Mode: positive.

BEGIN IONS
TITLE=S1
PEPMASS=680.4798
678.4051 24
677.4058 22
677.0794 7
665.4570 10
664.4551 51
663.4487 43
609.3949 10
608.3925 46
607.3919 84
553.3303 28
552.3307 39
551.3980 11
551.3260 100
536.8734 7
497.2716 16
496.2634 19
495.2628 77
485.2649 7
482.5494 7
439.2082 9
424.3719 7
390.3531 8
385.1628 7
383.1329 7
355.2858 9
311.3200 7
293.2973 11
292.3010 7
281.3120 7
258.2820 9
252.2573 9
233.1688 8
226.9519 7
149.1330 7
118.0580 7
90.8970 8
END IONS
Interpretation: Tentative composition C42H67NO4P+. Confidence 0.58. Eluted at 771 s.
Possible structures for C42H63O4P [M+NH4]+ (probability): Tris(2,4-di-tert-butylphenyl)phosphate, CC(C)(C)c1ccc(OP(=O)(Oc2ccc(C(C)(C)C)cc2C(C)(C)C)Oc2ccc(C(C)(C)C)cc2C(C)(C)C)c(C(C)(C)C)c1: 0.30; none of these: 0.70
Peak assignments: 149.1330 C11H17+; 292.3010 C20H38N+; 495.2628 C30H40O4P+; 551.3260 C34H48O4P+; 607.3919 C38H56O4P+ (C4H11N lost); 663.4487 C42H64O4P+ (NH3 lost)

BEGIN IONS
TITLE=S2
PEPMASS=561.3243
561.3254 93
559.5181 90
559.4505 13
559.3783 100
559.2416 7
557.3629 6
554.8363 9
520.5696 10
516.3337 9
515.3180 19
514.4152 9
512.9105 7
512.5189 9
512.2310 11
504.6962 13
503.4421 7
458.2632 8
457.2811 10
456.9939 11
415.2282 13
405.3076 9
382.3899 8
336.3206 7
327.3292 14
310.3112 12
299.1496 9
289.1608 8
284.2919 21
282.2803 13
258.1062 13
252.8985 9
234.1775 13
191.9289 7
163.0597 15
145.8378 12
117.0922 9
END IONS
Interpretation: Losses from the precursor: CH2O2 to 515.3180. Fragments with one fitting formula: 117.0922 C6H13O2+. Eluted at 701 s.

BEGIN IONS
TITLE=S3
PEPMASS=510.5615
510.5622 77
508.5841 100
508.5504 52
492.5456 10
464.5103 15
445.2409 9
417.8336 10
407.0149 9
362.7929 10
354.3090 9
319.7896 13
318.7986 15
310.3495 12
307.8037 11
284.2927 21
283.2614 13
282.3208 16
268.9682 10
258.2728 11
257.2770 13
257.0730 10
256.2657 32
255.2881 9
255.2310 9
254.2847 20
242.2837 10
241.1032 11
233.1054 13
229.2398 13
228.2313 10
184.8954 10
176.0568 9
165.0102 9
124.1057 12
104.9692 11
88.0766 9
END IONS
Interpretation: Tentative composition C34H72NO+. Some main peaks are unassigned, so the spectrum may be mixed. Eluted at 691 s.

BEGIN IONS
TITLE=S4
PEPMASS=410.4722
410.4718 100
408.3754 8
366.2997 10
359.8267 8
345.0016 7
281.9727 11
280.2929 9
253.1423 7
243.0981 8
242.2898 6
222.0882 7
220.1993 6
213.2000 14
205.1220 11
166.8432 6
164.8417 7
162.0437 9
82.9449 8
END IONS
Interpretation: Tentative composition C28H60N+. This scan alone may not settle the call. Eluted at 690 s.

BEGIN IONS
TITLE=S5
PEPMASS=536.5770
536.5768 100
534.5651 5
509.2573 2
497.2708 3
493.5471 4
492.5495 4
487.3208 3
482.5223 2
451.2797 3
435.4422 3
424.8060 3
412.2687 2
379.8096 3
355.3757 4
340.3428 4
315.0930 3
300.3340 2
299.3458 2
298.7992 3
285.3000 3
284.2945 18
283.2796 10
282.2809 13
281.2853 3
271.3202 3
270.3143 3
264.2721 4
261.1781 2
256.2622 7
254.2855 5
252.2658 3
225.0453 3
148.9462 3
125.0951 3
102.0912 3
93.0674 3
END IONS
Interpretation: Tentative composition C36H74NO+. Eluted at 753 s.

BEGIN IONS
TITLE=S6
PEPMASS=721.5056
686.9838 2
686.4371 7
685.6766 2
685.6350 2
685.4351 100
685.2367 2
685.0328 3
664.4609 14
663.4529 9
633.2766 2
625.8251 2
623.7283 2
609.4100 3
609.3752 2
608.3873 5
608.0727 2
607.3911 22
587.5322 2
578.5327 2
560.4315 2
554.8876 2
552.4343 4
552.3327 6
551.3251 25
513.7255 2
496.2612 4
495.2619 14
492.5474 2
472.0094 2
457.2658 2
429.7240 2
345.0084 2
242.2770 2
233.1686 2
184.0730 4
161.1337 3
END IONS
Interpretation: Tentative composition C44H70N2O4P+. This ion alone may not settle the call. Some main peaks are unassigned, so the spectrum may be mixed. Eluted at 775 s.

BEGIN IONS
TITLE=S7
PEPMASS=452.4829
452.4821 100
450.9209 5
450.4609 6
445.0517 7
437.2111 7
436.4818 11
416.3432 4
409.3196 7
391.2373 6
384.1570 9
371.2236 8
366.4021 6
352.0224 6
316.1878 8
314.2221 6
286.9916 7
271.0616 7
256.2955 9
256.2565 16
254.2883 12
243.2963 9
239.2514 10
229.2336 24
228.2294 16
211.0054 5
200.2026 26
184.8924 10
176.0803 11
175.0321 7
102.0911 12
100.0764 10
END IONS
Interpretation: Tentative composition C30H62NO+. Eluted at 683 s.

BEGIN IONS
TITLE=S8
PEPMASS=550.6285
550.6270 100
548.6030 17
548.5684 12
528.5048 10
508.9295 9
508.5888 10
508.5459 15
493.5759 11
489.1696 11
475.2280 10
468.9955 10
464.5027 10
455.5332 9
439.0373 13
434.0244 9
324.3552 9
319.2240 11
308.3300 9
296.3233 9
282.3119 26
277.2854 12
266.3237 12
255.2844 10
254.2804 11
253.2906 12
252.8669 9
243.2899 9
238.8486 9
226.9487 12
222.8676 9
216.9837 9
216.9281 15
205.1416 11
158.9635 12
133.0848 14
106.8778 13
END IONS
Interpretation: Tentative composition C38H80N+. Some main peaks are unassigned, so the spectrum may be mixed. Eluted at 768 s.

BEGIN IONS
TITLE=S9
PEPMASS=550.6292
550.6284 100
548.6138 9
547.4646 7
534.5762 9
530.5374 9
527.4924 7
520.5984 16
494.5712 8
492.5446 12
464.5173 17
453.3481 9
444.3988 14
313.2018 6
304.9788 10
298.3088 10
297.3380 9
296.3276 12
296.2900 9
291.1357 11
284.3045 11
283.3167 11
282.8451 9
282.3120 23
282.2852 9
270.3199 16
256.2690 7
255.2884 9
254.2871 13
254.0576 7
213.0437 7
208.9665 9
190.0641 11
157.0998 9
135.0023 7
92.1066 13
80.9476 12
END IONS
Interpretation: Tentative composition C38H80N+. Some main peaks are unassigned, so the spectrum may be mixed. Eluted at 697 s.

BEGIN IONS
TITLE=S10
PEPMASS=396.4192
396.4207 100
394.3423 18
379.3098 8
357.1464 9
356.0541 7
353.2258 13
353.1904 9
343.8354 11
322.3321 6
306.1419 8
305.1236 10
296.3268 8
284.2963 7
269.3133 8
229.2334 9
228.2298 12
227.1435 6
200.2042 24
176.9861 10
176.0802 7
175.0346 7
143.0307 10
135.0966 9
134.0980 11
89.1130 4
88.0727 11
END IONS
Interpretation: Tentative composition C26H54NO+. This scan alone may not settle the call. Some main peaks are unassigned, so the spectrum may be mixed. Eluted at 677 s.

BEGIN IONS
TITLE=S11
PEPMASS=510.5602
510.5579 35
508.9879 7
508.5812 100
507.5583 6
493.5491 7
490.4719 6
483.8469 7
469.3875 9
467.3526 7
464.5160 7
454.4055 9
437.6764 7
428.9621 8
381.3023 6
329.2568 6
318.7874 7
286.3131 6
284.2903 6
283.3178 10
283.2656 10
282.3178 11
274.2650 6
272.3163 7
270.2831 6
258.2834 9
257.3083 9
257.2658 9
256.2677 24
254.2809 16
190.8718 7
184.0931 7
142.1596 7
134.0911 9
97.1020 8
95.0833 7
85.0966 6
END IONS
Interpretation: Fragments with one fitting formula: 142.1596 C9H20N+, 97.1020 C7H13+. Eluted at 701 s.

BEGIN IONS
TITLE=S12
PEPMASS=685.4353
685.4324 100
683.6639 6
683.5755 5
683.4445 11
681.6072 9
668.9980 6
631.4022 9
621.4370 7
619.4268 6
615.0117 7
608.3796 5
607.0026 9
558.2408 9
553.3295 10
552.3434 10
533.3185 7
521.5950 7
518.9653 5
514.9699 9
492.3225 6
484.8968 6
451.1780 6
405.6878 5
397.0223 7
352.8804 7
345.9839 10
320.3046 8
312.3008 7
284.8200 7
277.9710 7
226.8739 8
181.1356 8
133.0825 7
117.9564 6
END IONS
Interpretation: Ion formula C42H63NaO4P+; adduct and structure open. This ion alone may not settle the call. Eluted at 768 s.

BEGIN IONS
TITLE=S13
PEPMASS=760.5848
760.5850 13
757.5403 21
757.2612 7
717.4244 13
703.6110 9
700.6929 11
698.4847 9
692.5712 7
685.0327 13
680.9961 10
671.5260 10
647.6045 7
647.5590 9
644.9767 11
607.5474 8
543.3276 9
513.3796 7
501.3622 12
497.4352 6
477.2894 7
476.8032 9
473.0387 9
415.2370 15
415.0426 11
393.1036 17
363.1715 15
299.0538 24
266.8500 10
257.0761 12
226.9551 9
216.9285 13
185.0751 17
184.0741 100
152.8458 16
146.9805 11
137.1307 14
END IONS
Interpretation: Probably PC 34:1, C42H82NO8P, as [M+H]+. Eluted at 717 s.

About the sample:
Organism listed for the study: Homo sapiens
Acquired on: maXis
Preparation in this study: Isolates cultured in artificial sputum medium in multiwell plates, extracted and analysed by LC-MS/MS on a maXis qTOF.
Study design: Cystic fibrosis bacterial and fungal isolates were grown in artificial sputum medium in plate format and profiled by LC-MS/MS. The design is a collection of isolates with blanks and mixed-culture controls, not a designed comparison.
Material: culture
Medium: artificial sputum medium
Title: CF Strains ASM Media
